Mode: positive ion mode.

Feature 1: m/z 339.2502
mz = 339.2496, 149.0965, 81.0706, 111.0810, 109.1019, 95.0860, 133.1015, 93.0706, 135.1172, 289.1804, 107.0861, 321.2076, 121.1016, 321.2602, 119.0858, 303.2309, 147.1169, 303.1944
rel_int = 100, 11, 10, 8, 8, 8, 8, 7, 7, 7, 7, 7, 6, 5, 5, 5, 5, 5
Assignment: Likely formula C18H36O4 ([M+Na]+, ion C18H36NaO4+). Likely class: Fatty Acyls. Another ion of the same compound would help confirm this. Estimated probability 0.90. RT 482 s.
Peaks: 339.2496: precursor | 149.0965: C10H13O+ | 147.1169: C11H15+ | 135.1172: C10H15+ | 133.1015: C10H13+ | 121.1016: C9H13+ | 119.0858: C9H11+ | 111.0810: C7H11O+ | 109.1019: C8H13+ | 107.0861: C8H11+ | 95.0860: C7H11+ | 93.0706: C7H9+ | 81.0706: C6H9+

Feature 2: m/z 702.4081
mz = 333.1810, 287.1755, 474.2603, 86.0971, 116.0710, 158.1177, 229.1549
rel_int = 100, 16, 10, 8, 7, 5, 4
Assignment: Likely formula C36H55N5O9 ([M+H]+, ion C36H56N5O9+). Likely class: Carboxylic acids and derivatives. Estimated probability 0.74. RT 482 s.
Peaks: 474.2603: C25H36N3O6+ | 333.1810: C18H25N2O4+ | 287.1755: C17H23N2O2+ | 229.1549: C11H21N2O3+ | 158.1177: C8H16NO2+ | 116.0710: C5H10NO2+ | 86.0971: C5H12N+

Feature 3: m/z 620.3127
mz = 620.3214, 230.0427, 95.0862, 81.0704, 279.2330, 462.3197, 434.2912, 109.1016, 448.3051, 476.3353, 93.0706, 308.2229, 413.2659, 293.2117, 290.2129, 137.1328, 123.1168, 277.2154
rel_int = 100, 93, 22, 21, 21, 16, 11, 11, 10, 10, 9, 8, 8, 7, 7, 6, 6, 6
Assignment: By mass alone: 137.1328 C10H17+, 123.1168 C9H15+, 109.1016 C8H13+, 95.0862 C7H11+, 93.0706 C7H9+, 81.0704 C6H9+. Formula: undetermined. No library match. RT 483 s.

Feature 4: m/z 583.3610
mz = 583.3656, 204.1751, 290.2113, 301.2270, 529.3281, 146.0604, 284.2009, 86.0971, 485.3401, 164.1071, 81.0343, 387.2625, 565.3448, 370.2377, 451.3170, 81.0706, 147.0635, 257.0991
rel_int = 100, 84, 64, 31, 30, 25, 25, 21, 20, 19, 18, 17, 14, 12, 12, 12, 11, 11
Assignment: By mass alone: 86.0971 C5H12N+, 81.0706 C6H9+, 81.0343 C5H5O+. Formula: undetermined. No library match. RT 483 s.

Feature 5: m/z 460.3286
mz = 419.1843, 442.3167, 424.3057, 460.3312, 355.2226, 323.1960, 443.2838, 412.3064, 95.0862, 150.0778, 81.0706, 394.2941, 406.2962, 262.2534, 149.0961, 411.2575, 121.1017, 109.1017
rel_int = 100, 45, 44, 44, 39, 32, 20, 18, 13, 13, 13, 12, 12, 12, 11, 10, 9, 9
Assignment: Mass differences fit 3 H2O to 406.2962. By mass alone: 150.0778 C6H8N5+, 121.1017 C9H13+, 109.1017 C8H13+, 95.0862 C7H11+, 81.0706 C6H9+. Formula: undetermined. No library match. RT 489 s.

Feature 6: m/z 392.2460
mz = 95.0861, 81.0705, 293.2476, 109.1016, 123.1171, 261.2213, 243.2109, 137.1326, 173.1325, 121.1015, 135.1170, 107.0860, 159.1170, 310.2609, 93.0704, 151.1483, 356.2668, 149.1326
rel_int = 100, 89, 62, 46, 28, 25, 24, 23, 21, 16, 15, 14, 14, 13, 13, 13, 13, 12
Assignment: Likely formula C19H34O5S ([M+NH4]+, ion C19H38NO5S+). Estimated probability 0.75. RT 491 s.
Peaks: 293.2476: C19H33O2+ loss of H5NO3S | 261.2213: C18H29O+ | 243.2109: C18H27+ | 173.1325: C13H17+ | 159.1170: C12H15+ | 151.1483: C11H19+ | 149.1326: C11H17+ | 137.1326: C10H17+ | 135.1170: C10H15+ | 123.1171: C9H15+ | 121.1015: C9H13+ | 109.1016: C8H13+ | 107.0860: C8H11+ | 95.0861: C7H11+ | 93.0704: C7H9+ | 81.0705: C6H9+

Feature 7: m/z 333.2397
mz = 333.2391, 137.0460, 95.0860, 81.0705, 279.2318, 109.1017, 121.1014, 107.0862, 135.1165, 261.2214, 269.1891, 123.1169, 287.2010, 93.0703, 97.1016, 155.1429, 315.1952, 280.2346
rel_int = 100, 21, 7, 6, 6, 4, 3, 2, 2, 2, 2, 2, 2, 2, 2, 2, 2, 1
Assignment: Best ion formula, uncertain: C19H34NaO3+. Another ion of the same compound would help confirm this. Estimated probability 0.82. RT 492 s.
Peaks: 333.2391: precursor | 279.2318: C18H31O2+ loss of CH3NaO | 261.2214: C18H29O+ loss of CH5NaO2 | 155.1429: C10H19O+ | 135.1165: C10H15+ | 123.1169: C9H15+ | 121.1014: C9H13+ | 109.1017: C8H13+ | 107.0862: C8H11+ | 97.1016: C7H13+ | 95.0860: C7H11+ | 93.0703: C7H9+ | 81.0705: C6H9+

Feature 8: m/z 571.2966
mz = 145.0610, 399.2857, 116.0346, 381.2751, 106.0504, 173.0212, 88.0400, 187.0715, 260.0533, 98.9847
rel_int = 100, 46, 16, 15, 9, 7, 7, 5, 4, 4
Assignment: Best ion formula, uncertain: C24H48N2O11P+. Likely class: Carboxylic acids and derivatives. Estimated probability 0.66. RT 494 s.
Peaks: 399.2857: C21H39N2O5+ | 381.2751: C21H37N2O4+ | 260.0533: C6H15NO8P+ | 187.0715: C7H11N2O4+ | 173.0212: C3H10O6P+ | 145.0610: C5H9N2O3+ | 116.0346: C4H6NO3+ | 106.0504: C3H8NO3+ | 98.9847: H4O4P+ | 88.0400: C3H6NO2+

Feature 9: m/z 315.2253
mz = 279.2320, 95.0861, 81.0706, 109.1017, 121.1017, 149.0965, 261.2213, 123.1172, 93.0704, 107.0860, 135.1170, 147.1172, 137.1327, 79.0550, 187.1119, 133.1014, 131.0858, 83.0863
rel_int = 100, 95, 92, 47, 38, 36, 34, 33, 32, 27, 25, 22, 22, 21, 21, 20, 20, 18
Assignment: By mass alone: 109.1017 C8H13+, 107.0860 C8H11+, 95.0861 C7H11+, 93.0704 C7H9+, 83.0863 C6H11+, 81.0706 C6H9+, 79.0550 C6H7+. Formula: undetermined. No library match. RT 494 s.

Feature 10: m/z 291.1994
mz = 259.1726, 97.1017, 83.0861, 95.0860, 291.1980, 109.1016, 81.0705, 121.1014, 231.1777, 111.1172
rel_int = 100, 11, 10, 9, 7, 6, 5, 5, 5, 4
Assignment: Mass differences fit CH4O to 259.1726. Ranked ion formulas (unconfirmed): C15H31O3S+ (100% of fragment height). If right, neutral C15H30O3S, [M+H]+. Under C15H31O3S+: assigned ions: 259.1726 C14H27O2S+, 231.1777 C13H27OS+, 121.1014 C9H13+, 111.1172 C8H15+, 109.1016 C8H13+, 97.1017 C7H13+, 95.0860 C7H11+, 83.0861 C6H11+, 81.0705 C6H9+. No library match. RT 495 s.

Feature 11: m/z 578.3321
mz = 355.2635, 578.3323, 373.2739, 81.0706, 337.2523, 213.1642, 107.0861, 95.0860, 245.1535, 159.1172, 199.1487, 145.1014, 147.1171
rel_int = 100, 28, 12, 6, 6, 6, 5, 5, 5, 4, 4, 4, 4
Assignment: Likely formula C31H44O9 ([M+NH4]+, ion C31H48NO9+). Likely class: Steroids and steroid derivatives. Estimated probability 0.88. RT 497 s.
Peaks: 578.3323: precursor | 373.2739: C24H37O3+ | 355.2635: C24H35O2+ | 337.2523: C24H33O+ | 245.1535: C16H21O2+ | 213.1642: C16H21+ | 199.1487: C15H19+ | 159.1172: C12H15+ | 147.1171: C11H15+ | 145.1014: C11H13+ | 107.0861: C8H11+ | 95.0860: C7H11+ | 81.0706: C6H9+
Possible structures for C31H44O9 [M+NH4]+ (probability): CC(CCC(=O)O)C1CCC2C3C(O)CC4CC(OC(=O)c5cc(O)c(O)c(O)c5)CCC4(C)C3CC(O)C12C (in silico), p=0.14 | something else, p=0.86

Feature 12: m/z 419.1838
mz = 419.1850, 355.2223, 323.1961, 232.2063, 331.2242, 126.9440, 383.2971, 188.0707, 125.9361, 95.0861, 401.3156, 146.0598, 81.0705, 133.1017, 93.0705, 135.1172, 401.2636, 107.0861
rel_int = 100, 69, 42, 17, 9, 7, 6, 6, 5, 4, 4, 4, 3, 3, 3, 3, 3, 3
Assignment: By mass alone: 95.0861 C7H11+, 81.0705 C6H9+. Formula: undetermined. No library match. RT 501 s.

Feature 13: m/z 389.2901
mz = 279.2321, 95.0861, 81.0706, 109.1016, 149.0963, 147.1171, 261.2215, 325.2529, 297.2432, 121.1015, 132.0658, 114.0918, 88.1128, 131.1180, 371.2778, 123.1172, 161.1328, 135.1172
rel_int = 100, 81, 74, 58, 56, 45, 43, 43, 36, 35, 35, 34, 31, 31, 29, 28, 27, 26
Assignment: Likely formula C21H40O6 ([M+H]+, ion C21H41O6+). Estimated probability 0.75. RT 502 s.
Peaks: 297.2432: C18H33O3+ loss of C3H8O3 | 279.2321: C18H31O2+ | 261.2215: C18H29O+ | 161.1328: C12H17+ | 149.0963: C10H13O+ | 147.1171: C11H15+ | 135.1172: C10H15+ | 123.1172: C9H15+ | 121.1015: C9H13+ | 109.1016: C8H13+ | 95.0861: C7H11+ | 81.0706: C6H9+

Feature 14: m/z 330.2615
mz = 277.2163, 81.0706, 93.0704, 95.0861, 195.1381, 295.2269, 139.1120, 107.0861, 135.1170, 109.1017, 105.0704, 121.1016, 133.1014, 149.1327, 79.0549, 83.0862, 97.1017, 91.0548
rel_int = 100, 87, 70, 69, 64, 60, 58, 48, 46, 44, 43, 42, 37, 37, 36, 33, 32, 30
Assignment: By mass alone: 121.1016 C9H13+, 109.1017 C8H13+, 107.0861 C8H11+, 105.0704 C8H9+, 97.1017 C7H13+, 95.0861 C7H11+, 93.0704 C7H9+, 91.0548 C7H7+, 83.0862 C6H11+, 81.0706 C6H9+, 79.0549 C6H7+. Formula: undetermined. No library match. RT 508 s.

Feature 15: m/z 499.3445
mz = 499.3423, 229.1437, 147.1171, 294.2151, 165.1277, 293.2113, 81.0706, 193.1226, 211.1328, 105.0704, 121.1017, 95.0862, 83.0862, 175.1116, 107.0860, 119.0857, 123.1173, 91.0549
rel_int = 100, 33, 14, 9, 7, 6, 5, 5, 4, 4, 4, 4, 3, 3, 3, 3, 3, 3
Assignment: By mass alone: 165.1277 C11H17O+, 147.1171 C11H15+, 123.1173 C9H15+, 121.1017 C9H13+, 119.0857 C9H11+, 107.0860 C8H11+, 105.0704 C8H9+, 95.0862 C7H11+, 91.0549 C7H7+, 83.0862 C6H11+, 81.0706 C6H9+. Formula: undetermined. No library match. RT 513 s.

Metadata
Organism: Mus musculus
MS platform: Q Exactive
Study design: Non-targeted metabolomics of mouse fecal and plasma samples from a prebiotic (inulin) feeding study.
Preparation in this study: Extraction with Phree phospholipid removal kit; LC-MS/MS on Q Exactive.
Sample metadata: material: feces; extract: Phree phospholipid removal kit; treatment: inulin prebiotic
Title: Plasma and Fecal Samples
Repository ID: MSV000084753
